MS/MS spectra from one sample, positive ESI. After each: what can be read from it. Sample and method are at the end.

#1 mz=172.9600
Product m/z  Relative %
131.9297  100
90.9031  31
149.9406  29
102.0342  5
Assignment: Likely inorganic or metal-containing ion. Eluted at 0.1 min.

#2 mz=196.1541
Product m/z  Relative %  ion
89.0597  100  C4H9O2+
73.0286  81  C3H5O2+
113.9635  19
133.0857  18  C6H13O3+ (C2H9NO lost)
90.0630  8
107.0702  7  C4H11O3+ (C4H11NO lost)
128.0957  5
61.8876  4
Assignment: [M+NH4]+ of C8H18O4; best candidate, uncertain: 2-[2-(2-Ethoxyethoxy)ethoxy]ethanol, CCOCCOCCOCCO. Likely class: Organooxygen compounds. Eluted at 0.2 min.
Structure candidates for C8H18O4 [M+NH4]+, most likely first: 2-[2-(2-Ethoxyethoxy)ethoxy]ethanol, CCOCCOCCOCCO, p=0.67; other, p=0.33

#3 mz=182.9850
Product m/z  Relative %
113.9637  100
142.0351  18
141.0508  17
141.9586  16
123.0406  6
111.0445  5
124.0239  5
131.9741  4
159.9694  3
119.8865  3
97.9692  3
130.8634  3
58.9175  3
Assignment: Likely inorganic or metal-containing ion. Eluted at 0.2 min.

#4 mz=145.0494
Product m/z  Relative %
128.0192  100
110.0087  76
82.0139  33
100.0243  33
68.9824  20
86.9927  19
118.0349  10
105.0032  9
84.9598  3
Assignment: The ion is C6H9O4+. A better scan would help confirm this. Eluted at 0.2 min.

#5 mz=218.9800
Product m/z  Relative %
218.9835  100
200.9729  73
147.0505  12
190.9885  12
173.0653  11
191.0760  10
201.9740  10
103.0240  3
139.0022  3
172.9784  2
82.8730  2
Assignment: Likely inorganic or metal-containing ion. A better scan would help confirm this. Eluted at 0.2 min.

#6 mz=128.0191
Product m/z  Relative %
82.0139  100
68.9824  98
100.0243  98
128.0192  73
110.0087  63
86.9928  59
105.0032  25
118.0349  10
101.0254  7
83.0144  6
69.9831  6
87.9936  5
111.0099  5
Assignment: Reads as magnesium adduct ion (MgC3H6NO3+). Eluted at 0.2 min.

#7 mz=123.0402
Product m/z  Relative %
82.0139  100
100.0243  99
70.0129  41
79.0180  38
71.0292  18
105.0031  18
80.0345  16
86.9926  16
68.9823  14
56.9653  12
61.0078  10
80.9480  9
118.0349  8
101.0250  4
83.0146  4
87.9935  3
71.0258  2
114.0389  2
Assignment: Reads as magnesium adduct ion (MgC4H7N2O+). A better scan would help confirm this. Eluted at 0.2 min.

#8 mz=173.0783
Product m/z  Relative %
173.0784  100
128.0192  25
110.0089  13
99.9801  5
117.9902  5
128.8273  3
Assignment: The ion is C6H14NaO4+. This ion alone may not settle the call. Eluted at 0.2 min.

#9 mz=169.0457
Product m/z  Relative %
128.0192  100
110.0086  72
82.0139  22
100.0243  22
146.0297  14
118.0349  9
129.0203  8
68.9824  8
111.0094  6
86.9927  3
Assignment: Reads as magnesium adduct ion (MgC5H9N2O3+). Eluted at 0.3 min.

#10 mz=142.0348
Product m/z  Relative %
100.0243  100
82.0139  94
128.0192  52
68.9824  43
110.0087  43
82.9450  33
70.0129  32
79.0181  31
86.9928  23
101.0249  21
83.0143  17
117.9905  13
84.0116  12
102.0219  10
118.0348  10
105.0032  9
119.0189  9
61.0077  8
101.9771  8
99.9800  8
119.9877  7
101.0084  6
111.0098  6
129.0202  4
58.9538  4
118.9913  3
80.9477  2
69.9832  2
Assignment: Mass differences fit CH4O to 110.0087, C2H2O to 100.0243, C2H4O2 to 82.0139. Formula: undetermined. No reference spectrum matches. Eluted at 0.3 min.

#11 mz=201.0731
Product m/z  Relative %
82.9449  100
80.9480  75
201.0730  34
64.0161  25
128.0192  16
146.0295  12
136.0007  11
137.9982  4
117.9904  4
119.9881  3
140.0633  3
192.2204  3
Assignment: Likely inorganic or metal-containing ion. Eluted at 0.3 min.

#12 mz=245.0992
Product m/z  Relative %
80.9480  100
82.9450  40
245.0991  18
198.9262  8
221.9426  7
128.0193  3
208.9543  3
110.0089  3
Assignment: The ion is C9H18NaO6+. This ion alone may not settle the call. Much of the strong signal is not assigned to this ion. Eluted at 0.3 min.

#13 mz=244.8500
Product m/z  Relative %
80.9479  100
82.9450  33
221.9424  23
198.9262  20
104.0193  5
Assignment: Likely inorganic or metal-containing ion. Eluted at 0.3 min.

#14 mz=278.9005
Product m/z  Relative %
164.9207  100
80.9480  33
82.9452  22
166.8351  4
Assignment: Likely inorganic or metal-containing ion. Eluted at 0.3 min.

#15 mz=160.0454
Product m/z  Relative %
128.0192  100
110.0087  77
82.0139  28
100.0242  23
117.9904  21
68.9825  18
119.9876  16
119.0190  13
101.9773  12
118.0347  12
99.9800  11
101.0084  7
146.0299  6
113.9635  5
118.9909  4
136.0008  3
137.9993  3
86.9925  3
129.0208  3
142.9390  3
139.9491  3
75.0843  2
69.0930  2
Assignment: Mass differences fit CH4O to 128.0192, C2H2O to 118.0347, C2H4O2 to 100.0242, C3H9NO2 to 68.9825. Formula: undetermined. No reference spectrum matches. Eluted at 0.3 min.

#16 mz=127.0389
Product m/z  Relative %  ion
109.0284  100  C6H5O2+ (H2O lost)
81.0336  46  C5H5O+ (CH2O2 lost)
127.0390  29  precursor
100.0244  13
68.9824  12
82.0139  11
86.9929  7
110.0086  5
53.0390  5  C4H5+ (C2H2O3 lost)
84.9597  5
110.0315  5
Assignment: The ion is C6H7O3+. A better scan would help confirm this. Eluted at 0.3 min.

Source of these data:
Source given for the study: environmental samples
Instrument: Q Exactive
Preparation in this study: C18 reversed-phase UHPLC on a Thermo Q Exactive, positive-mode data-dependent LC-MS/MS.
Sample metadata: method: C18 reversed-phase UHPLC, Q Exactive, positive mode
Dataset: EMP 500 Metabolomics
